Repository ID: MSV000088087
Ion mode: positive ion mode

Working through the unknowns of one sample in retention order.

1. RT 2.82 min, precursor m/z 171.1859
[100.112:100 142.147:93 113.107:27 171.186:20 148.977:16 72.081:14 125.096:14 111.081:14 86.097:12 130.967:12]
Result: Likely formula C10H22N2 ([M+H]+, ion C10H23N2+). Estimated probability 0.87.
Chance of each structure for C10H22N2 [M+H]+: N,N,N',N'-tetraethylethene-1,2-diamine, CCN(C=CN(CC)CC)CC, p=15%; other, p=85%

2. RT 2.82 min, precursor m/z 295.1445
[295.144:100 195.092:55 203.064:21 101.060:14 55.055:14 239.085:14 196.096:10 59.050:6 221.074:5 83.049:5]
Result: Ion formula probably C18H19N2O2+. This ion alone may not settle the call. Estimated probability 0.69.

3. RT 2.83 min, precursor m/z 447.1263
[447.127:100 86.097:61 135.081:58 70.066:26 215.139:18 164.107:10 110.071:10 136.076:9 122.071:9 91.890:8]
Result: Small ions: 135.081 C9H11O+, 86.097 C5H12N+, 70.066 C4H8N+. Often a marker: 86.097 (leucine or isoleucine immonium), 70.066 (proline immonium); isomers are possible. Candidate ion formulas, none certain: C18H19N6O8+ (85% of fragment height).
